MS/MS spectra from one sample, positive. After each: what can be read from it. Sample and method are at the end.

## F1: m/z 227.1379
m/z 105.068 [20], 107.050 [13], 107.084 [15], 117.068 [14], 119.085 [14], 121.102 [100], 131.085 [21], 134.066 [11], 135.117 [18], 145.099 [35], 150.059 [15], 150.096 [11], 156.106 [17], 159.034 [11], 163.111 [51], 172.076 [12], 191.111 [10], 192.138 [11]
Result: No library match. Formula: undetermined. Low-mass fragments fit 119.085 C9H11+. tR 219 s.

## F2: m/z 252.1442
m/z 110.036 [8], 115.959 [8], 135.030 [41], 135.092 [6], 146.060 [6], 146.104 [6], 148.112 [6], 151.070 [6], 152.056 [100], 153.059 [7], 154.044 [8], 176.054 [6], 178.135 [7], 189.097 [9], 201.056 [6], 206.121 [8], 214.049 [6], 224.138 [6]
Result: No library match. Formula: undetermined. Low-mass fragments fit 135.092 C8H11N2+, 135.030 C5H3N4O+. tR 141 s.

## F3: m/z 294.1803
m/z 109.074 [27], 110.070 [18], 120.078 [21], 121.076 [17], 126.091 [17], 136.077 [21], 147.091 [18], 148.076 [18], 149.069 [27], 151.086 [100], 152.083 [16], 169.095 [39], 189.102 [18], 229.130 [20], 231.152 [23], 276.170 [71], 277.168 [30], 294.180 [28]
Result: Likely formula C15H23N3O3 ([M+H]+, ion C15H24N3O3+). This scan alone may not settle the call. Estimated probability 0.76. tR 165 s.
Fragment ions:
- m/z 121.076 C7H9N2+ loss of C8H15NO3
- m/z 126.091 C7H12NO+ loss of C8H12N2O2
- m/z 147.091 C9H11N2+ loss of C6H13NO3
- m/z 151.086 C8H11N2O+ loss of C7H13NO2
- m/z 152.083 C9H12O2+•
- m/z 189.102 C11H13N2O+ loss of C4H11NO2
- m/z 276.170 C15H22N3O2+ loss of H2O
- m/z 294.180 C15H24N3O3+ (precursor)

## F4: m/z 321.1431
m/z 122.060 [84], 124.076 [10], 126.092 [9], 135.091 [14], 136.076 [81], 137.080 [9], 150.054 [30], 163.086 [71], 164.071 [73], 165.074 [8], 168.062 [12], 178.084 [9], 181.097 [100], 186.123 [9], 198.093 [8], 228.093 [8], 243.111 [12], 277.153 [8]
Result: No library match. Formula: undetermined. Low-mass fragments fit 136.076 C8H10NO+, 135.091 C8H11N2+, 122.060 C7H8NO+. tR 206 s.

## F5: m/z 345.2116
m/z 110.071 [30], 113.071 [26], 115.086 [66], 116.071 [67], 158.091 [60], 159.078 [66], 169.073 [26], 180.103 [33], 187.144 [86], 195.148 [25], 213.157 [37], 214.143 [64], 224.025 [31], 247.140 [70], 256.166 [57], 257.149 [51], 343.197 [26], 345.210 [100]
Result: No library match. Formula: undetermined. Low-mass fragments fit 116.071 C5H10NO2+, 115.086 C5H11N2O+, 110.071 C5H8N3+. tR 191 s.

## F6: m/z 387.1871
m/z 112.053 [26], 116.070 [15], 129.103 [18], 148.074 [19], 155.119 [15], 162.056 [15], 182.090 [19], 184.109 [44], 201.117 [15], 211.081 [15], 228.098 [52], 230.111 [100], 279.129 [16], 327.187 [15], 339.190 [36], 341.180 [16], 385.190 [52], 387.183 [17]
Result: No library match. Formula: undetermined. Precursor loses CH2O2 to 341.180, C8H13NO5 to 184.109. tR 153 s.

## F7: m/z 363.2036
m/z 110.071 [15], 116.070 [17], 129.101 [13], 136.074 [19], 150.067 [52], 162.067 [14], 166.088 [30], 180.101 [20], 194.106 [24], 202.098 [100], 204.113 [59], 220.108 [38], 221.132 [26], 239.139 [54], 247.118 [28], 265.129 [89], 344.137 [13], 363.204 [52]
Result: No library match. Formula: undetermined. Low-mass fragments fit 116.070 C5H10NO2+, 110.071 C5H8N3+. tR 242 s.

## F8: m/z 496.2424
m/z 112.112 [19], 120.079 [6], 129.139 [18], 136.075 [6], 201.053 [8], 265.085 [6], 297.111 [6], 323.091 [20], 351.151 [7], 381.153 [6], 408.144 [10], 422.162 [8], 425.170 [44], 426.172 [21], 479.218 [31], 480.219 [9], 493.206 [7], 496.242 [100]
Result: Likely formula C27H33N3O6 ([M+H]+, ion C27H34N3O6+). Estimated probability 0.90. tR 201 s.
Ranked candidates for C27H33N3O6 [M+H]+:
- COc1ccc2cc1Oc1cc(cc(OC)c1O)C=CC(=O)NCCCCNCCCNC(=O)C=C2: 0.11
- COc1cc2cc(OC)c1C=CC(=O)NCCCCNCCCNC(=O)C=Cc1ccc(O)c(c1)O2: 0.09
- COc1c2ccc(c1OC)Oc1cc(ccc1O)C=CC(=O)NCCCNCCCCNC(=O)C=C2: 0.08
- something else: 0.72
Fragment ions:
- m/z 112.112 C7H14N+
- m/z 136.075 C8H10NO+
- m/z 201.053 C10H7N3O2+•
- m/z 265.085 C17H13O3+
- m/z 297.111 C18H17O4+ loss of C9H17N3O2
- m/z 323.091 C19H15O5+ loss of C8H19N3O
- m/z 408.144 C23H22NO6+ loss of C4H12N2
- m/z 425.170 C23H25N2O6+ loss of C4H9N
- m/z 479.218 C27H31N2O6+ loss of NH3
- m/z 496.242 C27H34N3O6+ (precursor)

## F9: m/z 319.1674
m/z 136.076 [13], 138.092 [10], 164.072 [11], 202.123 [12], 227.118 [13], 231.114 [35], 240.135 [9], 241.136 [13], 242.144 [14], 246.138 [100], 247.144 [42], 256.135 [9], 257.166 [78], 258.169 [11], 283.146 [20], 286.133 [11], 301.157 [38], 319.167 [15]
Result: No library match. Formula: undetermined. Precursor loses H2O to 301.157, 2 H2O to 283.146. tR 245 s.

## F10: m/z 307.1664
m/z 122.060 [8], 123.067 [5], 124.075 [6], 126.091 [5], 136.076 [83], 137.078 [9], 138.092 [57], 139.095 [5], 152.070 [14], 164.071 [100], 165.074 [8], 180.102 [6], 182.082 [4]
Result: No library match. Formula: undetermined. Low-mass fragments fit 152.070 C8H10NO2+, 124.075 C7H10NO+, 122.060 C7H8NO+. tR 241 s.

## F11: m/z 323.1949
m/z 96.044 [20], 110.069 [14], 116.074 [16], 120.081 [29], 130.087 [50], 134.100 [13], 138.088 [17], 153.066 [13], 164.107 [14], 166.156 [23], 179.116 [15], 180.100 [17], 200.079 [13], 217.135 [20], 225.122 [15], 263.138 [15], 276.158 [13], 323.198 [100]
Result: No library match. Formula: undetermined. Low-mass fragments fit 153.066 C7H9N2O2+, 120.081 C8H10N+, 96.044 C5H6NO+. tR 197 s.

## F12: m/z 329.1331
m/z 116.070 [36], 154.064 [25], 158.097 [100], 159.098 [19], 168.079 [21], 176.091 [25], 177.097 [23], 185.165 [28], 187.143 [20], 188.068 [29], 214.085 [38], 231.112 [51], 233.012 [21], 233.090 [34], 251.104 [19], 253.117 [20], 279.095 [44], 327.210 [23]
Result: Likely formula C14H20N2O7 ([M+H]+, ion C14H21N2O7+). This scan alone may not settle the call. Estimated probability 0.78. tR 134 s.
Ranked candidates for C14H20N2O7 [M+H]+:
- CC=C(NC1=C(OC)C(=NCC(=O)O)CC(O)(CO)C1)C(=O)O: 0.15
- COC1=C(NC(C(=O)O)C(C)O)C=C(CO)CC1=NCC(=O)O (in silico): 0.05
- something else: 0.80
Fragment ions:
- m/z 116.070 C5H10NO2+
- m/z 154.064 C11H8N+ loss of C3H13NO7
- m/z 158.097 C11H12N+ loss of C3H9NO7
- m/z 176.091 C7H14NO4+ loss of C7H7NO3
- m/z 214.085 C13H12NO2+ loss of CH9NO5
- m/z 231.112 C13H15N2O2+ loss of CH6O5
- m/z 253.117 C12H17N2O4+ loss of C2H4O3

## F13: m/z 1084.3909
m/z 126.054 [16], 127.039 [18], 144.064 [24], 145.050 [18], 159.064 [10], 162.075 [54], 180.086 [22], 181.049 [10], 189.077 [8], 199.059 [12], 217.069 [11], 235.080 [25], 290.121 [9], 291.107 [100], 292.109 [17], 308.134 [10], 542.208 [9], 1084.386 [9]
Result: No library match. Formula: undetermined. Low-mass fragments fit 127.039 C6H7O3+. tR 179 s.

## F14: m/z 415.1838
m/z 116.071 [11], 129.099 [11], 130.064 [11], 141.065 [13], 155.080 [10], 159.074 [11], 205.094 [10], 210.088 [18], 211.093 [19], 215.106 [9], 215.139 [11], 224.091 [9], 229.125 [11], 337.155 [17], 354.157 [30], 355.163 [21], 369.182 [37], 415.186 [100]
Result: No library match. Formula: undetermined. Low-mass fragments fit 141.065 C6H9N2O2+. tR 139 s.

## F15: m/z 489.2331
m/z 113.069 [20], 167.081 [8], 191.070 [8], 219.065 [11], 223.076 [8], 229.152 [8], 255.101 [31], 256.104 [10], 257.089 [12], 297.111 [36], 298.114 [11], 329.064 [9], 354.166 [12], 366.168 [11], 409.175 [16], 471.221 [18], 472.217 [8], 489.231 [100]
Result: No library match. Formula: undetermined. Precursor loses H2O to 471.221. Low-mass fragments fit 167.081 C8H11N2O2+. tR 226 s.

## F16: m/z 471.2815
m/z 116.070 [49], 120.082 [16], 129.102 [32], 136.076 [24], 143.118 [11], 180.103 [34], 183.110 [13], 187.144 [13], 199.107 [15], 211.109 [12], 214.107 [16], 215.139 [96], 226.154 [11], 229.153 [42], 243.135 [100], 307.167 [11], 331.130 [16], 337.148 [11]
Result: Best ion formula, uncertain: C22H39N4O7+. Estimated probability 0.53. tR 239 s.
Fragment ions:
- m/z 116.070 C5H10NO2+
- m/z 129.102 C6H13N2O+
- m/z 136.076 C8H10NO+
- m/z 143.118 C7H15N2O+
- m/z 187.144 C9H19N2O2+
- m/z 199.107 C9H15N2O3+
- m/z 211.109 C13H13N3+•
- m/z 214.107 C10H16NO4+
- m/z 215.139 C10H19N2O3+
- m/z 226.154 C11H20N3O2+
- m/z 307.167 C19H21N3O+•

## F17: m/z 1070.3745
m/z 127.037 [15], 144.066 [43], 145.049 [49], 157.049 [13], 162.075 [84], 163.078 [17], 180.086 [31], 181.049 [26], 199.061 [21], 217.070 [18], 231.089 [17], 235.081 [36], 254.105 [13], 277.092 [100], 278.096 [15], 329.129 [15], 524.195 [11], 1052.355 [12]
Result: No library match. Formula: undetermined. Low-mass fragments fit 157.049 C7H9O4+, 144.066 C6H10NO3+. tR 163 s.

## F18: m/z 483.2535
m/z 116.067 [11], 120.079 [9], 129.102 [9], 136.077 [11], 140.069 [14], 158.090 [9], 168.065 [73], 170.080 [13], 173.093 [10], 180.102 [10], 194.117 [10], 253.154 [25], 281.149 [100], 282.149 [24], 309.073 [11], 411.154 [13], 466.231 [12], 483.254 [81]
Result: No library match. Formula: undetermined. Low-mass fragments fit 168.065 C8H10NO3+, 129.102 C6H13N2O+. tR 177 s.

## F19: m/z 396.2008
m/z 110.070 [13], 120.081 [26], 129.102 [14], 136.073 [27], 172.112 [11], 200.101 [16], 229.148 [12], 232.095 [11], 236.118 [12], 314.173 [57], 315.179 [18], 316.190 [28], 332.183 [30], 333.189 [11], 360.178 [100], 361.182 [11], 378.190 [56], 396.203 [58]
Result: Best ion formula, uncertain: C20H30NO7+. tR 172 s.

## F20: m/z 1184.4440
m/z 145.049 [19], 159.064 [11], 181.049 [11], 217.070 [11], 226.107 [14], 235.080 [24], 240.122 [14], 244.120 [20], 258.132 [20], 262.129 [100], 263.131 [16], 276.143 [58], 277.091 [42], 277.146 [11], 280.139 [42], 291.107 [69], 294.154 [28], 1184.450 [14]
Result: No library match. Formula: undetermined. tR 213 s.

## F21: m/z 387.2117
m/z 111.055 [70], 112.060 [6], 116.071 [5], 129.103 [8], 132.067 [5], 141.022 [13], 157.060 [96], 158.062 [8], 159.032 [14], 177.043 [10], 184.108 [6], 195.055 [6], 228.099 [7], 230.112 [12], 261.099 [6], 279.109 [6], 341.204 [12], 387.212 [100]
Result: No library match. Formula: undetermined. Low-mass fragments fit 157.060 C6H9N2O3+, 111.055 C5H7N2O+. tR 182 s.

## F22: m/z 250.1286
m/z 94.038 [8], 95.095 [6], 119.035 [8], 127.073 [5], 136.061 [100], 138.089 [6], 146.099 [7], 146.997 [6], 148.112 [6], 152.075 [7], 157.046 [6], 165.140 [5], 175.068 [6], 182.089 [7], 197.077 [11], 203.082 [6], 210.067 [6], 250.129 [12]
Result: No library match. Formula: undetermined. Low-mass fragments fit 136.061 C5H6N5+, 119.035 C5H3N4+. tR 151 s.

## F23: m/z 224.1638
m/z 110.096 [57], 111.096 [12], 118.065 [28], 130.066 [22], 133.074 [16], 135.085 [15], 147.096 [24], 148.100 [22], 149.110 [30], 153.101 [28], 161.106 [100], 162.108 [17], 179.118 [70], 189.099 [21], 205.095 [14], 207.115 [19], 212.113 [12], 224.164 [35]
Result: Best ion formula, uncertain: C13H22NO2+. This scan alone may not settle the call. Much of the strong signal is not assigned to this ion. tR 155 s.

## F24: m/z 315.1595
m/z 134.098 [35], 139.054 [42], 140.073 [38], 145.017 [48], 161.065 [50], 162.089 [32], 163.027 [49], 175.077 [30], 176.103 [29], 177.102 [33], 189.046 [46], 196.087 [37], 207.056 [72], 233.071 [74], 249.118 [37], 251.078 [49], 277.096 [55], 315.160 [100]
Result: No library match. Formula: undetermined. tR 244 s.

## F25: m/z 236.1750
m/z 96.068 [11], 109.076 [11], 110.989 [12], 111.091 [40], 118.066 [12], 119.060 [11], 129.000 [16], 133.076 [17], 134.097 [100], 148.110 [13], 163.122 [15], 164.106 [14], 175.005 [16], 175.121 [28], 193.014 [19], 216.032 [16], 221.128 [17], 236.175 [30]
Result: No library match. Formula: undetermined. Low-mass fragments fit 163.122 C10H15N2+, 134.097 C9H12N+, 133.076 C8H9N2+, 119.060 C7H7N2+, 111.091 C6H11N2+, 109.076 C6H9N2+. tR 167 s.

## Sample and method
The study covers: Homo sapiens, Rattus norvegicus
Instrument: maXis
Preparation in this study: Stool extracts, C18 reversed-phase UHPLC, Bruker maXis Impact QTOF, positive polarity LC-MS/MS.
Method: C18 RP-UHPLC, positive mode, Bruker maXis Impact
Material: stool
Title: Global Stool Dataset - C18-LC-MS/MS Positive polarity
